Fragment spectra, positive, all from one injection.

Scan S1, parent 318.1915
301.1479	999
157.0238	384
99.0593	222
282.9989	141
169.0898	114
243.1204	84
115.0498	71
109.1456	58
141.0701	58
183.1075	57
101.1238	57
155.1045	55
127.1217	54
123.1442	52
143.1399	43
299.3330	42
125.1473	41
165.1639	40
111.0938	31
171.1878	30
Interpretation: The ion is C15H28NO6+. A better scan would help confirm this. Much of the strong signal is not assigned to this ion. RT 629 s.

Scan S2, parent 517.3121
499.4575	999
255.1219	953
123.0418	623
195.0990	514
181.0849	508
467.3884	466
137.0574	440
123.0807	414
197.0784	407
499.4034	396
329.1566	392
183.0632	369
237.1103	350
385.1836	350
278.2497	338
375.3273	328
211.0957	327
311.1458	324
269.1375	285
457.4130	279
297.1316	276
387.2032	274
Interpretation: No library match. No confident formula. Low-mass fragments fit 123.0807 C8H11O+. RT 631 s.

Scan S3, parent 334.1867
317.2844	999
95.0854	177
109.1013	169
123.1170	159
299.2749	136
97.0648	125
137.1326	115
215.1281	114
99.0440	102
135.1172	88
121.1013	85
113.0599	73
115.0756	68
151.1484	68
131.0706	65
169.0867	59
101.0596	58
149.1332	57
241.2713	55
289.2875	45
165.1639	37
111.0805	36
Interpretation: Best ion formula, uncertain: C15H28NO7+. This spectrum alone may not be enough to confirm it. RT 634 s.

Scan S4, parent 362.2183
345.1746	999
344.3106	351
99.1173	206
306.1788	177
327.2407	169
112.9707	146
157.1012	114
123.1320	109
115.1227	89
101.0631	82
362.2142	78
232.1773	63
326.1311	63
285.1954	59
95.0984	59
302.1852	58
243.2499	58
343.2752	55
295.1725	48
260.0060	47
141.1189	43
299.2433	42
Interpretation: Best ion formula, uncertain: C17H32NO7+. A better scan would help confirm this. Much of the strong signal is not assigned to this ion. RT 636 s.

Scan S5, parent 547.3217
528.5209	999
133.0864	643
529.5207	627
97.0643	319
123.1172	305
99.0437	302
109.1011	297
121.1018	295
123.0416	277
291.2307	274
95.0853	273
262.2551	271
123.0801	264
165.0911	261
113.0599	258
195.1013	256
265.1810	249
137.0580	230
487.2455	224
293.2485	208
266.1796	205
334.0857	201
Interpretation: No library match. No confident formula. Low-mass fragments fit 133.0864 C6H13O3+, 123.1172 C9H15+, 121.1018 C9H13+, 113.0599 C6H9O2+, 109.1011 C8H13+, 95.0853 C7H11+. Possible markers: 133.0864 (polyethylene glycol unit). RT 636 s.

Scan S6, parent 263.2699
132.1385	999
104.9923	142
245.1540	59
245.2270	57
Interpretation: Best ion formula, uncertain: C14H35N2O2+. RT 640 s.
Peak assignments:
- m/z 132.1385 C7H18NO+

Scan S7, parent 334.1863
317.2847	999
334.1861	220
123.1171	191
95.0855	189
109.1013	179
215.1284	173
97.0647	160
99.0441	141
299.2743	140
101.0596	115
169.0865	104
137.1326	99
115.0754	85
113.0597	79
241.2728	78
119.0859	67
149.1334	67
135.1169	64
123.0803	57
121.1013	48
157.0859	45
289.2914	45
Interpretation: Best ion formula, uncertain: C15H28NO7+. This spectrum alone may not be enough to confirm it. RT 644 s.
Peak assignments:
- m/z 95.0855 C7H11+
- m/z 97.0647 C6H9O+
- m/z 99.0441 C5H7O2+
- m/z 101.0596 C5H9O2+
- m/z 109.1013 C8H13+
- m/z 113.0597 C6H9O2+
- m/z 115.0754 C6H11O2+
- m/z 119.0859 C9H11+
- m/z 121.1013 C9H13+
- m/z 123.0803 C8H11O+
- m/z 123.1171 C9H15+
- m/z 135.1169 C10H15+
- m/z 137.1326 C10H17+
- m/z 149.1334 C11H17+
- m/z 157.0859 C8H13O3+
- m/z 169.0865 C9H13O3+
- m/z 215.1284 C11H19O4+
- m/z 334.1861 precursor

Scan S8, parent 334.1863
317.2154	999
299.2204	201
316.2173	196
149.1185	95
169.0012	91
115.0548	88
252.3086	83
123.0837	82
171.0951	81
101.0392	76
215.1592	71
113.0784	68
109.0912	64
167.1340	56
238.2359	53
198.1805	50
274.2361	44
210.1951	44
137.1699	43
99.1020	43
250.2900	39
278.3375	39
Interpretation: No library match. No confident formula. Low-mass fragments fit 115.0548 C9H7+, 101.0392 C8H5+. RT 644 s.

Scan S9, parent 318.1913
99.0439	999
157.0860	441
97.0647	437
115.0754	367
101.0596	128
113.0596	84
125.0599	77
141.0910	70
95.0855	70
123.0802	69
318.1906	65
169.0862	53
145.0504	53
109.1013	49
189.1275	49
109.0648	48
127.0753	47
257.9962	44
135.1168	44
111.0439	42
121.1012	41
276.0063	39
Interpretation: Likely formula C15H24O6 ([M+NH4]+, ion C15H28NO6+). RT 649 s.
Chance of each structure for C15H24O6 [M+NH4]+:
- CC=COC1C(C2COC(C)(C)O2)OC2OC(C)(C)OC21, p=0.11
- not listed, p=0.89
Peak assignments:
- m/z 95.0855 C7H11+
- m/z 97.0647 C6H9O+
- m/z 99.0439 C5H7O2+
- m/z 101.0596 C5H9O2+
- m/z 109.0648 C7H9O+
- m/z 109.1013 C8H13+
- m/z 111.0439 C6H7O2+
- m/z 113.0596 C6H9O2+
- m/z 115.0754 C6H11O2+
- m/z 121.1012 C9H13+
- m/z 123.0802 C8H11O+
- m/z 125.0599 C7H9O2+
- m/z 127.0753 C7H11O2+
- m/z 135.1168 C10H15+
- m/z 141.0910 C8H13O2+
- m/z 145.0504 C6H9O4+
- m/z 157.0860 C8H13O3+
- m/z 169.0862 C9H13O3+
- m/z 189.1275 C13H17O+
- m/z 318.1906 precursor

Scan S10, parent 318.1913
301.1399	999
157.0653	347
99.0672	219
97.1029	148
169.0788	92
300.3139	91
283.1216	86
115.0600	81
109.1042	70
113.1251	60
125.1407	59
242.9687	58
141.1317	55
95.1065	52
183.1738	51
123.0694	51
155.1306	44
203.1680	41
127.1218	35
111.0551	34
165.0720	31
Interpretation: The ion is C15H28NO6+. A better scan would help confirm this. Much of the strong signal is not assigned to this ion. RT 649 s.

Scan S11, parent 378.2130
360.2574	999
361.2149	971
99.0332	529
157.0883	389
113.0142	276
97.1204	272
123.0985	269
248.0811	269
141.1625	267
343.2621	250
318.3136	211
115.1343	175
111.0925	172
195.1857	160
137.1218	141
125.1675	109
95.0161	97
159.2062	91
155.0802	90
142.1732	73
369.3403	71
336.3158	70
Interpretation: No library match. No confident formula. Low-mass fragments fit 111.0925 C6H11N2+. RT 652 s.

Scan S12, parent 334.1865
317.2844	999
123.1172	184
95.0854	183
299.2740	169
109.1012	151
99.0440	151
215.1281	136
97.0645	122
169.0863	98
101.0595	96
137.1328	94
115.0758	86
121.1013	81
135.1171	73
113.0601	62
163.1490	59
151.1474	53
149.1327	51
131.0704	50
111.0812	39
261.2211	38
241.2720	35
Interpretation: Best ion formula, uncertain: C15H28NO7+. This spectrum alone may not be enough to confirm it. RT 653 s.

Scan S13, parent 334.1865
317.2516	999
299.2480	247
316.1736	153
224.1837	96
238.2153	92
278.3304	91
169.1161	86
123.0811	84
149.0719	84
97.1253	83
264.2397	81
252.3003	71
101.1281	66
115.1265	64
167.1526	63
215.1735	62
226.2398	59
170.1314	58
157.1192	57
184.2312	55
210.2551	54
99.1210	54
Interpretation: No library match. No confident formula. Low-mass fragments fit 123.0811 C8H11O+. RT 653 s.

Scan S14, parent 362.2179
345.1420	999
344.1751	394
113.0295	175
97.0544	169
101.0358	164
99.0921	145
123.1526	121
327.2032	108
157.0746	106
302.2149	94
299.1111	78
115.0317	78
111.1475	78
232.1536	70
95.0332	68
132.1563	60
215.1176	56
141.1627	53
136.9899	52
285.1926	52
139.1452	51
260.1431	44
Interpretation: The ion is C17H32NO7+. A better scan would help confirm this. Much of the strong signal is not assigned to this ion. RT 654 s.

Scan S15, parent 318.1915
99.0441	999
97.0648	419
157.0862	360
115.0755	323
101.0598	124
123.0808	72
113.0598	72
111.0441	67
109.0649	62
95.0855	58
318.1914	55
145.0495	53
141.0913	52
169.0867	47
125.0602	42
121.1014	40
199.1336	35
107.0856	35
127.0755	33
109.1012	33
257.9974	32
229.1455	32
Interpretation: Likely formula C15H24O6 ([M+NH4]+, ion C15H28NO6+). RT 657 s.
Chance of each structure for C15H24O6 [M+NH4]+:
- CC=COC1C(C2COC(C)(C)O2)OC2OC(C)(C)OC21, p=0.11
- not listed, p=0.89
Peak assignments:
- m/z 95.0855 C7H11+
- m/z 97.0648 C6H9O+
- m/z 99.0441 C5H7O2+
- m/z 101.0598 C5H9O2+
- m/z 109.0649 C7H9O+
- m/z 111.0441 C6H7O2+
- m/z 113.0598 C6H9O2+
- m/z 115.0755 C6H11O2+
- m/z 123.0808 C8H11O+
- m/z 125.0602 C7H9O2+
- m/z 141.0913 C8H13O2+
- m/z 145.0495 C6H9O4+
- m/z 157.0862 C8H13O3+
- m/z 169.0867 C9H13O3+
- m/z 318.1914 precursor

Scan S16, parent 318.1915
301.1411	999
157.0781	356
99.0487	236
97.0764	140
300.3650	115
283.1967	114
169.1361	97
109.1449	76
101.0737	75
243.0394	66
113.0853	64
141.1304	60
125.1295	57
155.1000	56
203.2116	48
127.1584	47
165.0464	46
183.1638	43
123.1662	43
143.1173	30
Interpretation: The ion is C15H28NO6+. A better scan would help confirm this. Much of the strong signal is not assigned to this ion. RT 658 s.

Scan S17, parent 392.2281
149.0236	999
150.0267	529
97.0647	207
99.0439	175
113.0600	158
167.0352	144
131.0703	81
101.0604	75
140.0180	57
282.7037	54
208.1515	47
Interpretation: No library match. No confident formula. Low-mass fragments fit 131.0703 C6H11O3+, 113.0600 C6H9O2+, 101.0604 C5H9O2+, 99.0439 C5H7O2+, 97.0647 C6H9O+. RT 659 s.

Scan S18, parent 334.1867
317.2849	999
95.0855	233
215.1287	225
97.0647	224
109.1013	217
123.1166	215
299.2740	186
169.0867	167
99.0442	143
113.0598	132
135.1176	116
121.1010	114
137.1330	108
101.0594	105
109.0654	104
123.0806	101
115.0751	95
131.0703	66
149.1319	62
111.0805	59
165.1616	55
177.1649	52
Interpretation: Best ion formula, uncertain: C15H28NO7+. This spectrum alone may not be enough to confirm it. RT 661 s.
Peak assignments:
- m/z 95.0855 C7H11+
- m/z 97.0647 C6H9O+
- m/z 99.0442 C5H7O2+
- m/z 101.0594 C5H9O2+
- m/z 109.0654 C7H9O+
- m/z 109.1013 C8H13+
- m/z 111.0805 C7H11O+
- m/z 113.0598 C6H9O2+
- m/z 115.0751 C6H11O2+
- m/z 121.1010 C9H13+
- m/z 123.0806 C8H11O+
- m/z 123.1166 C9H15+
- m/z 131.0703 C6H11O3+
- m/z 135.1176 C10H15+
- m/z 137.1330 C10H17+
- m/z 149.1319 C11H17+
- m/z 169.0867 C9H13O3+
- m/z 177.1649 C13H21+
- m/z 215.1287 C11H19O4+

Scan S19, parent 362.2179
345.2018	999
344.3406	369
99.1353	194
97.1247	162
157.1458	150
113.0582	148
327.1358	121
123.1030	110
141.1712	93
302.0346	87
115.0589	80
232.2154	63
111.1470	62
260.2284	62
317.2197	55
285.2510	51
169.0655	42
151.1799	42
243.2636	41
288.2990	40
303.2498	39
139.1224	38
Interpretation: The ion is C17H32NO7+. A better scan would help confirm this. Much of the strong signal is not assigned to this ion. RT 662 s.

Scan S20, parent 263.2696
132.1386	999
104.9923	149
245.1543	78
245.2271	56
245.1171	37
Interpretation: Best ion formula, uncertain: C14H35N2O2+. RT 663 s.
Peak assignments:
- m/z 132.1386 C7H18NO+

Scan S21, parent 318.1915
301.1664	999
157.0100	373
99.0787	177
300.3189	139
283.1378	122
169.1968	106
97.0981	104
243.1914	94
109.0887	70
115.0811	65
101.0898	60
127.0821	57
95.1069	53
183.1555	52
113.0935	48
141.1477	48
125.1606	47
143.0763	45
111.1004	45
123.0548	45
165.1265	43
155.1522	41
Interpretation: The ion is C15H28NO6+. A better scan would help confirm this. Much of the strong signal is not assigned to this ion. RT 667 s.

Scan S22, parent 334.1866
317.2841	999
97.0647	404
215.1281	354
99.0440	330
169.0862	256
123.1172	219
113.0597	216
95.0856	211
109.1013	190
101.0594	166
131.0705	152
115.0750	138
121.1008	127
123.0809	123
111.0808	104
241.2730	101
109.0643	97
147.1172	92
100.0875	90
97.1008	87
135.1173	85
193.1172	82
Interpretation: Best ion formula, uncertain: C15H28NO7+. This spectrum alone may not be enough to confirm it. RT 669 s.
Peak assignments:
- m/z 95.0856 C7H11+
- m/z 97.0647 C6H9O+
- m/z 97.1008 C7H13+
- m/z 99.0440 C5H7O2+
- m/z 101.0594 C5H9O2+
- m/z 109.0643 C7H9O+
- m/z 109.1013 C8H13+
- m/z 111.0808 C7H11O+
- m/z 113.0597 C6H9O2+
- m/z 115.0750 C6H11O2+
- m/z 121.1008 C9H13+
- m/z 123.0809 C8H11O+
- m/z 123.1172 C9H15+
- m/z 131.0705 C6H11O3+
- m/z 135.1173 C10H15+
- m/z 147.1172 C11H15+
- m/z 169.0862 C9H13O3+
- m/z 215.1281 C11H19O4+

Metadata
Acquired on: LTQ Velos ETD
Method: LC-MS/MS lipidomics positive mode
Run type: pooled QC
Study: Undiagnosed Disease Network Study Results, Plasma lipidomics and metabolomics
